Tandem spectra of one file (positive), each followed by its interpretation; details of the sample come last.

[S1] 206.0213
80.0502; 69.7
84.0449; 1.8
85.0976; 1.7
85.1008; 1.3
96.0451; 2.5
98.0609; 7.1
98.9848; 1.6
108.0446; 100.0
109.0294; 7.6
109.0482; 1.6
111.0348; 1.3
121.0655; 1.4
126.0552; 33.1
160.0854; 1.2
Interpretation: Ion C6H9NO5P+, likely [M+H]+ of C6H8NO5P; structure open. Retention 0.6 min.
Annotated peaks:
  80.0502 = C5H6N+ loss of CH3O5P
  98.0609 = C5H8NO+ loss of CHO4P
  108.0446 = C6H6NO+ loss of H3PO4
  109.0294 = C6H5O2+ loss of H4NO3P
  126.0552 = C6H8NO2+ loss of HPO3
Ranked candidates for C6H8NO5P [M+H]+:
  (3-amino-4-hydroxyphenyl) dihydrogen phosphate, Nc1cc(OP(=O)(O)O)ccc1O, p=4%
  Nc1ccc(O)c(OP(=O)(O)O)c1 (in silico), p=3%
  Nc1ccc(OP(=O)(O)O)c(O)c1 (in silico), p=3%
  other, p=90%

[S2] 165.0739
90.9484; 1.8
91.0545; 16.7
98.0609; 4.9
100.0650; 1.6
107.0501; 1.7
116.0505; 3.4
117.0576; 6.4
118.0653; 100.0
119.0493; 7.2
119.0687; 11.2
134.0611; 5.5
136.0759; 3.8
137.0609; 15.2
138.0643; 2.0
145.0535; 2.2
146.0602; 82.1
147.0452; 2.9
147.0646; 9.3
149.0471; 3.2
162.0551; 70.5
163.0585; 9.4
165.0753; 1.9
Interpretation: No formula scored well. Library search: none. Retention 0.9 min.

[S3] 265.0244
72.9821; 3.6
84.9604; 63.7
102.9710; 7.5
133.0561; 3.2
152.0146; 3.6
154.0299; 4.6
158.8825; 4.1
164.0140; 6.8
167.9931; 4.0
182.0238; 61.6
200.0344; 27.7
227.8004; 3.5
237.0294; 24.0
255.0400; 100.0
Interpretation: Probably not a sample metabolite as such: calcium adduct ion, CaC8H9N4O4+. Retention 5.8 min.

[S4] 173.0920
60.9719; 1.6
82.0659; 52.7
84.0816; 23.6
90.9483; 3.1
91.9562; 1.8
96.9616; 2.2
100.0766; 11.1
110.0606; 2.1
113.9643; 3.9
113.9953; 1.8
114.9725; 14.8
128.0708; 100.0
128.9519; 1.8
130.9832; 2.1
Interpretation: Ion C7H13N2O3+, likely [M+H]+ of C7H12N2O3; structure open. Class: Carboxylic acids and derivatives. Retention 0.6 min.
Annotated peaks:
  82.0659 = C5H8N+ loss of C2H5NO3
  84.0816 = C5H10N+ loss of C2H3NO3
  100.0766 = C5H10NO+ loss of C2H3NO2
  128.0708 = C6H10NO2+ loss of CH3NO
Ranked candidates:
  6-carbamoylpiperidine-2-carboxylic acid, NC(=O)C1CCCC(C(=O)O)N1 as [M+H]+, p=39%
  2,6-diaminopimelic acid, NC(CCCC(N)C(=O)O)C(=O)O as [M+H-H2O]+, p=9%
  other, p=52%

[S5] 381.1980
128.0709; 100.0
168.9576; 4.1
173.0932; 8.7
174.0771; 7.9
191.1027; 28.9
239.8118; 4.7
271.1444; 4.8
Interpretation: Tentative composition C14H29N4O8+. Retention 0.6 min.
Annotated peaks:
  128.0709 = C6H10NO2+
  173.0932 = C7H13N2O3+
  174.0771 = C7H12NO4+
  191.1027 = C7H15N2O4+ loss of C7H14N2O4

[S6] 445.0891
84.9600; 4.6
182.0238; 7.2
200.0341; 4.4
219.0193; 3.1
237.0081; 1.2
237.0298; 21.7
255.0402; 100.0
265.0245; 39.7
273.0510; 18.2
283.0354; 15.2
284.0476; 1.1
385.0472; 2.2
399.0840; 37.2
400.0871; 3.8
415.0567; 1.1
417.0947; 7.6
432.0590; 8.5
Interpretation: Losses from the precursor: CH2O2 to 399.0840. Tentative formulas, best first: C21H21N2O5S2+ 0.66; C20H17N2O10+ 0.18. If right, neutral C21H20N2O5S2, [M+H]+. Assuming C21H21N2O5S2+: assigned ions: 417.0947 C20H21N2O4S2+, 399.0840 C20H19N2O3S2+, 273.0510 C13H9N2O5+, 255.0402 C13H7N2O4+, 200.0341 C11H6NO3+. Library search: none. Retention 5.8 min.

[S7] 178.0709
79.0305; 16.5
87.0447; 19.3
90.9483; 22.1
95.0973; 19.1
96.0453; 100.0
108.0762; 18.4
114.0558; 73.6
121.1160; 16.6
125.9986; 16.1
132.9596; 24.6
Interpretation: Ion C6H12NO5+, likely [M+H]+ of C6H11NO5; structure open. Retention 0.7 min.
Annotated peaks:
  87.0447 = C4H7O2+ loss of C2H5NO3
  96.0453 = C5H6NO+ loss of CH6O4
  114.0558 = C5H8NO2+ loss of CH2O2 + H2O
Ranked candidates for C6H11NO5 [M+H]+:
  3-Keto-scyllo-inosamine, NC1C(O)C(=O)C(O)C(O)C1O, p=20%
  3-amino-4,5-dihydroxy-6-(hydroxymethyl)oxan-2-one, NC1C(=O)OC(CO)C(O)C1O, p=8%
  3,4,5-Trihydroxypiperidine-2-Carboxylic Acid, O=C(O)C1NCC(O)C(O)C1O, p=8%
  2-amino-4-(hydroxymethyl)pentanedioic acid, NC(CC(CO)C(=O)O)C(=O)O, p=6%
  other, p=58%

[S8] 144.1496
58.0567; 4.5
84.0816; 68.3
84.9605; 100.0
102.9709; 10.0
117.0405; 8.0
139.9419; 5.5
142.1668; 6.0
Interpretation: Ion C7H18N3+, likely [M+H]+ of C7H17N3; structure open. Some main peaks are unassigned, so the spectrum may be mixed. Retention 0.6 min.

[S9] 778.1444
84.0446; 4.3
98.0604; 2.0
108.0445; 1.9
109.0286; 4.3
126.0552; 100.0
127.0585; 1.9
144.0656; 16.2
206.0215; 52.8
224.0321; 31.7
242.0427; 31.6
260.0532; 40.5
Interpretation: No formula scored well. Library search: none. Retention 0.6 min.

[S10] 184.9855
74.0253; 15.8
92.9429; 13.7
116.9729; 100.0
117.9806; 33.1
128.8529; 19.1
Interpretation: Likely inorganic or metal-containing ion. Retention 3.7 min.

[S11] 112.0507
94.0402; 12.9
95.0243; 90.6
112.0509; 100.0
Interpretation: Ion C4H6N3O+, likely [M+H]+ of C4H5N3O; structure open. Retention 1.3 min.
Annotated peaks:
  94.0402 = C4H4N3+ loss of H2O
  95.0243 = C4H3N2O+ loss of NH3
  112.0509 = precursor
Ranked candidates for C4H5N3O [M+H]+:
  Cytosine, N=c1ccnc(O)[nH]1, p=31%
  Isocytosine, Nc1nc(=O)cc[nH]1, p=9%
  other, p=60%

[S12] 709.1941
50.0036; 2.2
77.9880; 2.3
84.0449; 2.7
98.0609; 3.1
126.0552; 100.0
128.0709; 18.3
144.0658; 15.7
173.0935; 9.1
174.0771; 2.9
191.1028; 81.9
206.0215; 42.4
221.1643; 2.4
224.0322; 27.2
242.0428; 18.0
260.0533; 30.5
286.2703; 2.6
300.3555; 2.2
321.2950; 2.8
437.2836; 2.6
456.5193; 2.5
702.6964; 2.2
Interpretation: No formula scored well. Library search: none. Retention 0.6 min.

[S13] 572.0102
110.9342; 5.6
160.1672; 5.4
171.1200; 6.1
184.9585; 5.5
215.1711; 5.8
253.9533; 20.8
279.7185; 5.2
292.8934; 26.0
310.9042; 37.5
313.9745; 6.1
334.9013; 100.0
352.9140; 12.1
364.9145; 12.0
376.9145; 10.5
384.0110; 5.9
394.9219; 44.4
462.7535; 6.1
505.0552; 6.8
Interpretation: Likely inorganic or metal-containing ion. Retention 0.7 min.

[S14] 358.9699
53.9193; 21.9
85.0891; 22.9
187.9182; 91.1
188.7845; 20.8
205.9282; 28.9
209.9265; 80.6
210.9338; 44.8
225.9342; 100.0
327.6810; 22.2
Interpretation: Likely inorganic or metal-containing ion. Retention 0.7 min.

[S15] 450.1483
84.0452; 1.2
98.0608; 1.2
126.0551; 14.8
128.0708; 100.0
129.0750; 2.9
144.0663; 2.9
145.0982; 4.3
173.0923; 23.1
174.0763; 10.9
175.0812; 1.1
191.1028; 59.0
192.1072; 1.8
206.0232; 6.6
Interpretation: Tentative formulas, best first: C24H24N3O4S+ 0.72. If right, neutral C24H23N3O4S, [M+H]+. Assuming C24H24N3O4S+: assigned ions: 206.0232 C5H8N3O4S+, 191.1028 C7H15N2O4+, 174.0763 C7H12NO4+, 173.0923 C7H13N2O3+, 145.0982 C6H13N2O2+, 128.0708 C6H10NO2+, 126.0551 C6H8NO2+. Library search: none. Retention 0.6 min.

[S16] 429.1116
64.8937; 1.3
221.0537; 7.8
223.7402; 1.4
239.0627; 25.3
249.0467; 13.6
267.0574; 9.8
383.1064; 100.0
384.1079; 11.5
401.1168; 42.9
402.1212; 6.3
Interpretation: Losses from the precursor: CO to 401.1168, CH2O2 to 383.1064. Tentative formulas, best first: C24H18ClN4O2+ 0.60. If right, neutral C24H17ClN4O2, [M+H]+. Assuming C24H18ClN4O2+: peaks explained: 401.1168 C23H18ClN4O+, 383.1064 C23H16ClN4+, 267.0574 C17H12ClO+, 249.0467 C17H10Cl+, 239.0627 C16H12Cl+. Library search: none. Retention 5.8 min.

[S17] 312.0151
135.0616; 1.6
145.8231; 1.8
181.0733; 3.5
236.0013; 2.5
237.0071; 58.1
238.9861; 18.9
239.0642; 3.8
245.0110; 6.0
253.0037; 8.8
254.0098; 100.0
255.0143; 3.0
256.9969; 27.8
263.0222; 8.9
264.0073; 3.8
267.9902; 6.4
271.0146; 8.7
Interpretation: Tentative formulas, best first: C10H11NNaO7S+ 0.25. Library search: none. Retention 5.8 min.

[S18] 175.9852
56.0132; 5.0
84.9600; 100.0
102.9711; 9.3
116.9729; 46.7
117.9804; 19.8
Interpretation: Likely inorganic or metal-containing ion. Retention 4.5 min.

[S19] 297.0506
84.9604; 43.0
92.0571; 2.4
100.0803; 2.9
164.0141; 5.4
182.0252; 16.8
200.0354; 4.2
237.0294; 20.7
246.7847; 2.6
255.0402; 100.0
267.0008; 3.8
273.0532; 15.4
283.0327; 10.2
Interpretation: Losses from the precursor: C2H2O to 255.0402, C2H4O2 to 237.0294. No formula scored well. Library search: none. Retention 5.9 min.

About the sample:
Mass spectrometer: Thermo Fusion
Run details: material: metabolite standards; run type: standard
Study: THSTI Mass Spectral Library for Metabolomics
